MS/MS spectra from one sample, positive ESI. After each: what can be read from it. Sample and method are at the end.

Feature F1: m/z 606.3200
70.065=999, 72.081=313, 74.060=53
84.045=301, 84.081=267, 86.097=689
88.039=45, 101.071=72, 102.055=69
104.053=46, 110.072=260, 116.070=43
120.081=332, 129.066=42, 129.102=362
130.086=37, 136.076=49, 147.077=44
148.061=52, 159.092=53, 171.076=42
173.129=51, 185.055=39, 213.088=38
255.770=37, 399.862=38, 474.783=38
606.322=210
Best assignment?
Small ions: 159.092 C10H11N2+, 148.061 C5H10NO4+, 120.081 C8H10N+, 110.072 C5H8N3+, 102.055 C4H8NO2+, 101.071 C4H9N2O+, 86.097 C5H12N+, 84.081 C5H10N+, 84.045 C4H6NO+, 74.060 C3H8NO+, 72.081 C4H10N+, 70.065 C4H8N+. Possible markers: 120.081 (phenylalanine immonium), 110.072 (histidine immonium), 86.097 (leucine or isoleucine immonium). Tentative formulas, best first: C31H48N3O7S+ (score 0.16, explains 100%). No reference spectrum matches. RT 153 s.

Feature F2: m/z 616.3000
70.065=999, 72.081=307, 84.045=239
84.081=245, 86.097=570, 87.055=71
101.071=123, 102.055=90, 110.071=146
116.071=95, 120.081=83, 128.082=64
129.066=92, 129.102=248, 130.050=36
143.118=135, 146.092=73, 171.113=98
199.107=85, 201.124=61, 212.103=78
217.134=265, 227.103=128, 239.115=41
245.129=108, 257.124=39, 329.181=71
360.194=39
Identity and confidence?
Small ions: 171.113 C8H15N2O2+, 146.092 C5H12N3O2+, 143.118 C7H15N2O+, 129.066 C5H9N2O2+, 120.081 C8H10N+, 116.071 C5H10NO2+, 110.071 C5H8N3+, 102.055 C4H8NO2+, 101.071 C4H9N2O+, 87.055 C3H7N2O+, 86.097 C5H12N+, 84.081 C5H10N+, 84.045 C4H6NO+, 72.081 C4H10N+, 70.065 C4H8N+. Possible markers: 86.097 (leucine or isoleucine immonium), 84.081 (lysine or pipecolate immonium), 84.045 (glutamate or glutamine fragment). No formula scored well. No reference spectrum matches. RT 155 s.

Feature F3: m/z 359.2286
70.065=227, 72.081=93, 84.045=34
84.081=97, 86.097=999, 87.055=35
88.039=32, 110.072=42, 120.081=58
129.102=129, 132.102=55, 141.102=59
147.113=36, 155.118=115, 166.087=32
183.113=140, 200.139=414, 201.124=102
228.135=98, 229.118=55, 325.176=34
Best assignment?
Tentatively Asn-Leu-Ile, CCC(C)C(NC(=O)C(CC(C)C)NC(=O)C(N)CC(N)=O)C(=O)O or a related isomer (C16H30N4O5, [M+H]+). Likely class: Polypeptides. RT 155 s.
Fragment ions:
- 70.065 C4H8N+
- 72.081 C4H10N+
- 84.081 C5H10N+
- 86.097 C5H12N+
- 110.072 C5H8N3+
- 120.081 C8H10N+
- 132.102 C6H14NO2+
- 141.102 C7H13N2O+
- 155.118 C8H15N2O+
- 183.113 C9H15N2O2+ (C7H16N2O3 lost)
- 200.139 C9H18N3O2+ (C7H13NO3 lost)
- 201.124 C9H17N2O3+ (C7H14N2O2 lost)
- 228.135 C10H18N3O3+ (C6H13NO2 lost)
- 229.118 C10H17N2O4+ (C6H14N2O lost)

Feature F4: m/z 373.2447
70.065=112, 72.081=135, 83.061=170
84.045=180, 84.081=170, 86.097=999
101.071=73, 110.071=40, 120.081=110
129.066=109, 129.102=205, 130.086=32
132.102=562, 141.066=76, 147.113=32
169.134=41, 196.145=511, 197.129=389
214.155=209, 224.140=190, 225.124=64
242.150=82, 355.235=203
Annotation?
Tentatively Gln-Leu-Ile, CCC(C)C(NC(=O)C(CC(C)C)NC(=O)C(N)CCC(N)=O)C(=O)O or a related isomer (C17H32N4O5, [M+H]+). RT 152 s.
Structure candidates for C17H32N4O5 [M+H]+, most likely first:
- Gln-Ile-Leu, CCC(C)C(NC(=O)C(N)CCC(N)=O)C(=O)NC(CC(C)C)C(=O)O (0.08)
- Gln-Leu-Ile, CCC(C)C(NC(=O)C(CC(C)C)NC(=O)C(N)CCC(N)=O)C(=O)O (0.05)
- Gln-Leu-Leu, CC(C)CC(NC(=O)C(CC(C)C)NC(=O)C(N)CCC(N)=O)C(=O)O (0.05)
- not listed (0.82)
Fragment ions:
- 70.065 C4H8N+
- 72.081 C4H10N+
- 83.061 C4H7N2+
- 84.045 C4H6NO+
- 84.081 C5H10N+
- 86.097 C5H12N+
- 101.071 C4H9N2O+
- 110.071 C5H8N3+
- 120.081 C8H10N+
- 129.066 C5H9N2O2+
- 132.102 C6H14NO2+
- 141.066 C6H9N2O2+
- 169.134 C9H17N2O+
- 196.145 C10H18N3O+ (C7H15NO4 lost)
- 197.129 C10H17N2O2+ (C7H16N2O3 lost)
- 214.155 C10H20N3O2+ (C7H13NO3 lost)
- 224.140 C11H18N3O2+ (C6H15NO3 lost)
- 225.124 C11H17N2O3+ (C6H16N2O2 lost)
- 242.150 C11H20N3O3+ (C6H13NO2 lost)
- 355.235 C17H31N4O4+ (H2O lost)

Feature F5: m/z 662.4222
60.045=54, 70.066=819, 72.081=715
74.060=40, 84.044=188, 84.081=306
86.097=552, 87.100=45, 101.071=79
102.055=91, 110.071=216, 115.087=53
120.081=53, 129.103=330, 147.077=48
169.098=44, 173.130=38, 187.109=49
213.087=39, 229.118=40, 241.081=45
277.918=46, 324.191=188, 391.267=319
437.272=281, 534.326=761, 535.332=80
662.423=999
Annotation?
Best ion formula, uncertain: C31H57N7NaO7+. RT 150 s.
Fragment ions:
- 60.045 C2H6NO+
- 70.066 C4H8N+
- 72.081 C4H10N+
- 74.060 C3H8NO+
- 84.044 C4H6NO+
- 84.081 C5H10N+
- 86.097 C5H12N+
- 101.071 C4H9N2O+
- 102.055 C4H8NO2+
- 110.071 C5H8N3+
- 115.087 C5H11N2O+
- 120.081 C8H10N+
- 147.077 C5H11N2O3+
- 169.098 C8H13N2O2+
- 187.109 C11H16NaO+
- 534.326 C25H45N5NaO6+ (C6H12N2O lost)
- 662.423 precursor

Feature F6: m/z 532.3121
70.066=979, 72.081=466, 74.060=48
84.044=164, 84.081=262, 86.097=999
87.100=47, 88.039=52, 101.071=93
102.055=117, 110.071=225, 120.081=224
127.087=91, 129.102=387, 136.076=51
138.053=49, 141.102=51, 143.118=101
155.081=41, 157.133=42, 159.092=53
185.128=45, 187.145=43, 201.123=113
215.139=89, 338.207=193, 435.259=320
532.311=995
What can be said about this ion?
C25H43N5NaO6+; most likely C25H43N5O6 as [M+Na]+. No structure assigned. RT 155 s.
Fragment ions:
- 70.066 C4H8N+
- 72.081 C4H10N+
- 74.060 C3H8NO+
- 84.044 C4H6NO+
- 84.081 C5H10N+
- 86.097 C5H12N+
- 88.039 C3H6NO2+
- 101.071 C4H9N2O+
- 102.055 C4H8NO2+
- 110.071 C5H8N3+
- 120.081 C8H10N+
- 127.087 C6H11N2O+
- 136.076 C8H10NO+
- 138.053 C5H9NNaO2+
- 141.102 C7H13N2O+
- 143.118 C7H15N2O+
- 155.081 C7H11N2O2+
- 157.133 C8H17N2O+
- 159.092 C10H11N2+
- 185.128 C9H17N2O2+
- 187.145 C9H19N2O2+
- 201.123 C9H17N2O3+
- 215.139 C10H19N2O3+
- 532.311 precursor

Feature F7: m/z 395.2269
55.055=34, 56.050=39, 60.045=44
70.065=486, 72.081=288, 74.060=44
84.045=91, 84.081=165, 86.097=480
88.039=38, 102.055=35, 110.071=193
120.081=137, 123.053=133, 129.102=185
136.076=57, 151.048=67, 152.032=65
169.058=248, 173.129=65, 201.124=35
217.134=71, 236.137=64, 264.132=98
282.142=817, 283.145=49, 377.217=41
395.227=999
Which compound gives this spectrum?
Best ion formula, uncertain: C17H32N4NaO5+. RT 152 s.
Fragment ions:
- 55.055 C4H7+
- 56.050 C3H6N+
- 60.045 C2H6NO+
- 70.065 C4H8N+
- 72.081 C4H10N+
- 74.060 C3H8NO+
- 84.045 C4H6NO+
- 84.081 C5H10N+
- 86.097 C5H12N+
- 88.039 C3H6NO2+
- 102.055 C4H8NO2+
- 110.071 C5H8N3+
- 120.081 C8H10N+
- 123.053 C4H8N2NaO+
- 136.076 C8H10NO+
- 151.048 C5H8N2NaO2+
- 152.032 C5H7NNaO3+
- 169.058 C5H10N2NaO3+
- 173.129 C8H17N2O2+
- 201.124 C9H17N2O3+ (C8H15N2NaO2 lost)
- 217.134 C13H17N2O+ (C4H15N2NaO4 lost)
- 236.137 C10H19N3NaO2+ (C7H13NO3 lost)
- 264.132 C11H19N3NaO3+ (C6H13NO2 lost)
- 282.142 C11H21N3NaO4+ (C6H11NO lost)
- 377.217 C17H30N4NaO4+ (H2O lost)
- 395.227 precursor

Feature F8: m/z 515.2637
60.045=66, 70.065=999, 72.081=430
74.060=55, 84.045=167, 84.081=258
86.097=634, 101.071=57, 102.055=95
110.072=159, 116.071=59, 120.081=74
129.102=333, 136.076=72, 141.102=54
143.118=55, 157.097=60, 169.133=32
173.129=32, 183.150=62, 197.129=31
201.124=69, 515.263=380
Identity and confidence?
C28H36N4NaO4+; most likely C28H36N4O4 as [M+Na]+. No structure assigned. This ion alone may not settle the call. RT 154 s.
Fragment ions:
- 60.045 C2H6NO+
- 70.065 C4H8N+
- 72.081 C4H10N+
- 74.060 C3H8NO+
- 84.045 C4H6NO+
- 84.081 C5H10N+
- 86.097 C5H12N+
- 101.071 C4H9N2O+
- 102.055 C4H8NO2+
- 110.072 C5H8N3+
- 116.071 C5H10NO2+
- 120.081 C8H10N+
- 136.076 C8H10NO+
- 141.102 C7H13N2O+
- 143.118 C7H15N2O+
- 157.097 C7H13N2O2+
- 183.150 C10H19N2O+
- 201.124 C9H17N2O3+
- 515.263 precursor

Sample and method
Source: Mus musculus
Acquired on: Q Exactive
Preparation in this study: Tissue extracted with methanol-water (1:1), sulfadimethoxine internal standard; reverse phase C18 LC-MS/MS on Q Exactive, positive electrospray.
Extract: methanol-water (1:1)
Material: duodenum
Method: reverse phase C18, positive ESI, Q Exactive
Title: ABX 3D Mouse Plates 1-16
